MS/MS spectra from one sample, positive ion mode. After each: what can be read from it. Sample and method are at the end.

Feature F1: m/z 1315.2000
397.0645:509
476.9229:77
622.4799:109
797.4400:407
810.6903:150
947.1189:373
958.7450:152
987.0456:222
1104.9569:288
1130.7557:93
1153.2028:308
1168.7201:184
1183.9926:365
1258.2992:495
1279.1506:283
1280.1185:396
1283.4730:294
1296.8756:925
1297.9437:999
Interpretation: The ion is C90H156NO4+. Another ion of the same compound would help confirm this. RT 28.6 min.

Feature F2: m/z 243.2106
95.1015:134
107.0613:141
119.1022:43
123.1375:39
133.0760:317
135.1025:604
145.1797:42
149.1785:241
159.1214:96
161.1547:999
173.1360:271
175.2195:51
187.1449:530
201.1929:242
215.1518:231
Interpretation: The ion is C18H27+. A better scan would help confirm this. Some main peaks are unassigned, so the spectrum may be mixed. RT 28.6 min.

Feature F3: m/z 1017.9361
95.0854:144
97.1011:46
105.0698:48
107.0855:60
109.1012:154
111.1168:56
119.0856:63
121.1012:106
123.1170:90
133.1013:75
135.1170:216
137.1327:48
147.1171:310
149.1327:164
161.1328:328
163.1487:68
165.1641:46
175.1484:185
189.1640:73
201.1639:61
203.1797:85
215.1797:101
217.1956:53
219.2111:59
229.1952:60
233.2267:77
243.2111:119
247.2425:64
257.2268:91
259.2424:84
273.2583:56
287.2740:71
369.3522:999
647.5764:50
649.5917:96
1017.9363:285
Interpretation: By mass alone: 163.1487 C12H19+, 161.1328 C12H17+, 149.1327 C11H17+, 147.1171 C11H15+, 135.1170 C10H15+, 133.1013 C10H13+, 123.1170 C9H15+, 121.1012 C9H13+, 119.0856 C9H11+, 111.1168 C8H15+, 109.1012 C8H13+, 107.0855 C8H11+, 95.0854 C7H11+. No confident formula. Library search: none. RT 28.6 min.

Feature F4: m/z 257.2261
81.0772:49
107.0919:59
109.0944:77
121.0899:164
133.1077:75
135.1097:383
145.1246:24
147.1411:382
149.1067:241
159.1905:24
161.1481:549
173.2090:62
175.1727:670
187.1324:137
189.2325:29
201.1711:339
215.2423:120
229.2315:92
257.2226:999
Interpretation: Losses from the precursor: CO to 229.2315. No confident formula. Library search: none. RT 28.6 min.

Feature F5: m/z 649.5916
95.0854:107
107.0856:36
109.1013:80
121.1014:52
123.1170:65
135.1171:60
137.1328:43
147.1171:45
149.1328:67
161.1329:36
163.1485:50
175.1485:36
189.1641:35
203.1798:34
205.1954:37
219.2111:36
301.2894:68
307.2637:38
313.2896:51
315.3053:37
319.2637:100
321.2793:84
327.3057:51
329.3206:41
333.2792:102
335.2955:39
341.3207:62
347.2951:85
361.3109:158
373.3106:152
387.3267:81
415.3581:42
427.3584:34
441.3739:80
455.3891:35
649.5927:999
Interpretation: A weak lead: CE 18:2, C45H76O2, [M+H]+. (p = 0.51). RT 28.7 min.
Peak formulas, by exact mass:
  649.5927 precursor
  455.3891 C31H51O2+ loss of C14H26
  441.3739 C30H49O2+
  427.3584 C29H47O2+
  415.3581 C28H47O2+
  387.3267 C26H43O2+
  373.3106 C25H41O2+
  361.3109 C24H41O2+
  347.2951 C23H39O2+
  341.3207 C25H41+
  335.2955 C22H39O2+
  333.2792 C22H37O2+
  329.3206 C24H41+
  327.3057 C24H39+
  321.2793 C21H37O2+
  319.2637 C21H35O2+
  315.3053 C23H39+
  313.2896 C23H37+
  307.2637 C20H35O2+
  301.2894 C22H37+
  219.2111 C16H27+
  205.1954 C15H25+
  203.1798 C15H23+
  189.1641 C14H21+
  175.1485 C13H19+
  163.1485 C12H19+
  161.1329 C12H17+
  149.1328 C11H17+
  147.1171 C11H15+
  137.1328 C10H17+
  135.1171 C10H15+
  123.1170 C9H15+
  121.1014 C9H13+
  109.1013 C8H13+
  107.0856 C8H11+
  95.0854 C7H11+

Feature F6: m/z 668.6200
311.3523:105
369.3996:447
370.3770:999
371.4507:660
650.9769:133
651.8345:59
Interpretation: Best ion formula, uncertain: C41H82NO5+. A better scan would help confirm this. RT 28.7 min.

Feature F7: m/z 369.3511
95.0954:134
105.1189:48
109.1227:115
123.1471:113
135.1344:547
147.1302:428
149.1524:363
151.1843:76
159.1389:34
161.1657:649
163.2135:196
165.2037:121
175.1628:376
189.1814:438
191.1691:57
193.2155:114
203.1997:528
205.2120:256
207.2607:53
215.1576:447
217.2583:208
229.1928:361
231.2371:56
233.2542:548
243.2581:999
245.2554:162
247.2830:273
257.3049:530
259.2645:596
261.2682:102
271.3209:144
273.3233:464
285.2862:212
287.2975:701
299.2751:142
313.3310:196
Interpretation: Best ion formula, uncertain: C27H45+. A better scan would help confirm this. Some main peaks are unassigned, so the spectrum may be mixed. RT 28.7 min.

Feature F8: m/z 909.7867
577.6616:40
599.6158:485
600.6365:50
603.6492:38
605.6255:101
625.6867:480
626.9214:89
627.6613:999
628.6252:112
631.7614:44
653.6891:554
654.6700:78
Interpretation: The ion is C57H106NaO6+. A better scan would help confirm this. RT 28.8 min.

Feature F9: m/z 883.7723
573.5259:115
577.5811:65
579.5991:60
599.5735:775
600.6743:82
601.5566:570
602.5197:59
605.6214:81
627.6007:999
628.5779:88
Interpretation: The ion is C55H104NaO6+. Class: Glycerolipids. A better scan would help confirm this. (p = 0.97). RT 28.8 min.
Peak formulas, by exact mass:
  605.6214 C41H81O2+
  601.5566 C40H73O3+
  599.5735 C39H76NaO2+
  573.5259 C38H69O3+

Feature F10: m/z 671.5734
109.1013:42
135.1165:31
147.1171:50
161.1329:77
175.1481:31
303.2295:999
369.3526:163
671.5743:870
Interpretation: A weak lead: CE 18:2, C45H76O2, [M+Na]+. (p = 0.57). RT 28.8 min.
Peak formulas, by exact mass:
  671.5743 precursor
  369.3526 C27H45+
  303.2295 C18H32NaO2+
  161.1329 C12H17+
  147.1171 C11H15+
  109.1013 C8H13+

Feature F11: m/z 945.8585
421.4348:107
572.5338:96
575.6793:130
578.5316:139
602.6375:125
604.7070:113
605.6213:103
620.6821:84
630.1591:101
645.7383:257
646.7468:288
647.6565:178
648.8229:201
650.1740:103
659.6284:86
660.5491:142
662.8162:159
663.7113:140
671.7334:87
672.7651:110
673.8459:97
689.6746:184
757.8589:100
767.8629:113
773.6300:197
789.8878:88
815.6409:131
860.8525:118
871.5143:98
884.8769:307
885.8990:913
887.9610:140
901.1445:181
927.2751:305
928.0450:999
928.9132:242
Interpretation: Best ion formula, uncertain: C59H113N2O6+. Another ion of the same compound would help confirm this. RT 28.8 min.

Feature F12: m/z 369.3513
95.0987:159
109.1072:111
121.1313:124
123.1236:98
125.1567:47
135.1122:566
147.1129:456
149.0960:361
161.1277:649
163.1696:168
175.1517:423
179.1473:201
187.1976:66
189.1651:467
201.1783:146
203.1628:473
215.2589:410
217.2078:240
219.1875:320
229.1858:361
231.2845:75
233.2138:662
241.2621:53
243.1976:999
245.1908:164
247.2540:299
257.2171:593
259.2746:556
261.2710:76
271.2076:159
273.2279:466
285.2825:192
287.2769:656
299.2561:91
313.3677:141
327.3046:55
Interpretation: Best ion formula, uncertain: C27H45+. A better scan would help confirm this. Some main peaks are unassigned, so the spectrum may be mixed. RT 28.9 min.

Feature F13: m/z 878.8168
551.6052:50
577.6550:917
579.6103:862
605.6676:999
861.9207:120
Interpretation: Best ion formula, uncertain: C55H108NO6+. A better scan would help confirm this. (p = 0.78). RT 28.9 min.
Peak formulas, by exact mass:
  579.6103 C39H79O2+

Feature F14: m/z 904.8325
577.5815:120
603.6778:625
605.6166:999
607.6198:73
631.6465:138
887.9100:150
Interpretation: Best ion formula, uncertain: C57H110NO6+. A better scan would help confirm this. Some main peaks are unassigned, so the spectrum may be mixed. RT 28.9 min.

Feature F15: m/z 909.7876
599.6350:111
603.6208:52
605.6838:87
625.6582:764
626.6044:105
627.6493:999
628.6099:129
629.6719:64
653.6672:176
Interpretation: The ion is C57H106NaO6+. A better scan would help confirm this. RT 28.9 min.

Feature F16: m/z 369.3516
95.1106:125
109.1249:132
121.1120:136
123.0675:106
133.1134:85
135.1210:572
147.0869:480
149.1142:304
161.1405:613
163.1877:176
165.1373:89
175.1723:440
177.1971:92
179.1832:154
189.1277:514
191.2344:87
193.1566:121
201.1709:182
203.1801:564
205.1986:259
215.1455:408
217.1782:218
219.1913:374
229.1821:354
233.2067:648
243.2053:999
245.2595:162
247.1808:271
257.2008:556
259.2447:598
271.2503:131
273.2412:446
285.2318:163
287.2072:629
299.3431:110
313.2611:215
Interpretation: Best ion formula, uncertain: C27H45+. A better scan would help confirm this. Some main peaks are unassigned, so the spectrum may be mixed. RT 29.0 min.

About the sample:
Species: Homo sapiens
Acquired on: LTQ Velos ETD
Material: blood plasma
Method: LC-MS/MS lipidomics positive mode
Clinical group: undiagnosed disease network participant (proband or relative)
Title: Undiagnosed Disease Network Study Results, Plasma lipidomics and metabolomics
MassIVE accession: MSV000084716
